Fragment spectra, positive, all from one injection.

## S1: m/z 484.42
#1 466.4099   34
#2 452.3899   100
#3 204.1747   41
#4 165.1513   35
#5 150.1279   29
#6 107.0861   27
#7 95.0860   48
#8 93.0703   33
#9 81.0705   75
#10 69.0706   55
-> Small ions: 150.1279 C10H16N+, 107.0861 C8H11+, 95.0860 C7H11+, 93.0703 C7H9+, 81.0705 C6H9+. RT 636 s.

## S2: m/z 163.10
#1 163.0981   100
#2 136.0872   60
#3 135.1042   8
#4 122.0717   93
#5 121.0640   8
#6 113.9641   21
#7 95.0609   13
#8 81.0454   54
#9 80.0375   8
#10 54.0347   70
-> Small ions: 136.0872 C7H10N3+, 122.0717 C6H8N3+, 95.0609 C5H7N2+, 81.0454 C4H5N2+. RT 637 s.

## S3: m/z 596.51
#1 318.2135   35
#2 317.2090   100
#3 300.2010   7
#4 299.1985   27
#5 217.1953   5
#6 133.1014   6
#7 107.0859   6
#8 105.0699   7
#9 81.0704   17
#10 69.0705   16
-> Small ions: 107.0859 C8H11+, 105.0699 C8H9+, 81.0704 C6H9+, 69.0705 C5H9+. RT 637 s.

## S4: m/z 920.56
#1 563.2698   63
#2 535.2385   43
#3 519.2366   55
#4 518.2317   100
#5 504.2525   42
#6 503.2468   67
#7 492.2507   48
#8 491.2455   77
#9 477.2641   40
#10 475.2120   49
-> Ion formula probably C55H75N4O8+. The selected precursor is its M+1 isotope peak. RT 637 s.

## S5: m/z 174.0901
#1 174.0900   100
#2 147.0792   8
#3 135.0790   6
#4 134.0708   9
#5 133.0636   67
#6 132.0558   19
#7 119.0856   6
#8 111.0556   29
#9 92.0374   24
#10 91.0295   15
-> Small ions: 134.0708 C7H8N3+, 132.0558 C7H6N3+, 119.0856 C9H11+. RT 639 s.

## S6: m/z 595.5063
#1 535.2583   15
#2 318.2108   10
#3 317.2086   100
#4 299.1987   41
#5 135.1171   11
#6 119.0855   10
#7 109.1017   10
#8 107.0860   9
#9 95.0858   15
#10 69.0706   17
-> Small ions: 119.0855 C9H11+, 109.1017 C8H13+, 107.0860 C8H11+, 95.0858 C7H11+. RT 639 s.

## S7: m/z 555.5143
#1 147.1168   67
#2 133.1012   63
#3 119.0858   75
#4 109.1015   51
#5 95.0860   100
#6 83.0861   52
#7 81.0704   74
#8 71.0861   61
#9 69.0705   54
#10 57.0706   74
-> Small ions: 119.0858 C9H11+, 109.1015 C8H13+, 95.0860 C7H11+, 83.0861 C6H11+, 81.0704 C6H9+, 71.0861 C5H11+, 69.0705 C5H9+. RT 640 s.

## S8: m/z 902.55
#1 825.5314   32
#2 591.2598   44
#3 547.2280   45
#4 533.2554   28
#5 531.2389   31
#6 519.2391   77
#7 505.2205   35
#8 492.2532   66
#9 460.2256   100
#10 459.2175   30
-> Unassigned. RT 641 s.

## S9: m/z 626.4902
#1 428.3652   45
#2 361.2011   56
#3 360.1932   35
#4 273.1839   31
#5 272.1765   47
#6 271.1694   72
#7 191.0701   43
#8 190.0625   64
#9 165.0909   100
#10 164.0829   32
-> Not annotated. RT 646 s.

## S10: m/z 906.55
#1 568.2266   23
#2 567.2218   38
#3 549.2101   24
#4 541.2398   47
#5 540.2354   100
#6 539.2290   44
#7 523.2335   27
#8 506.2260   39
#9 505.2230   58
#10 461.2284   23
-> No annotation. RT 647 s.

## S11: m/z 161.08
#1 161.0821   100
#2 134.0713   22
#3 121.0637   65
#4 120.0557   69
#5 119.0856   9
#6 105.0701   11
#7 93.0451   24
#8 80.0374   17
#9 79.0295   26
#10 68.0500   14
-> Small ions: 93.0451 C5H5N2+, 79.0295 C4H3N2+, 68.0500 C4H6N+. RT 647 s.

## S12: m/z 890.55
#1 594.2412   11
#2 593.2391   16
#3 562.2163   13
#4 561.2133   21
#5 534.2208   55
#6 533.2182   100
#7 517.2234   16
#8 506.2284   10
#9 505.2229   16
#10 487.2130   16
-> C54H73N4O7+; most likely C54H72N4O7 as [M+H]+. No structure assigned. Likely class: Tetrapyrroles and derivatives. The selected precursor is its M+1 isotope peak. RT 648 s.

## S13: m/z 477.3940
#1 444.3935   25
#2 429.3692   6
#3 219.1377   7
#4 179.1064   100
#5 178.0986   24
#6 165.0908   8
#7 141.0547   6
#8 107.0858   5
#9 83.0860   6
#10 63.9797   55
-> Small ions: 141.0547 C7H9O3+, 83.0860 C6H11+. RT 650 s.

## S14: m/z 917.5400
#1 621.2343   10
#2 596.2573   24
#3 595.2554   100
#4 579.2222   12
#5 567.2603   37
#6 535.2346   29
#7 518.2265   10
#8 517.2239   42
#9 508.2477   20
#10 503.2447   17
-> No confident match or formula. RT 651 s.

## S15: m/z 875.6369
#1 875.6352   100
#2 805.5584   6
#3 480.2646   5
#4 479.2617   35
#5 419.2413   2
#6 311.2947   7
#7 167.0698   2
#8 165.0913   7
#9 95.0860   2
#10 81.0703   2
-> Small ions: 95.0860 C7H11+, 81.0703 C6H9+. RT 654 s.

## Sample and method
Source: Euphorbiaceae
MS platform: Q-Exactive Plus
Preparation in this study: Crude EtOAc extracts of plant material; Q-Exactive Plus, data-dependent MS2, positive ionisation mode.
Material: plant crude extract
Setting: New Caledonia
Method: Q-Exactive Plus, ddMS2, positive mode
Extract: ethyl acetate
Dataset: New Caledonian Euphorbiaceae part1
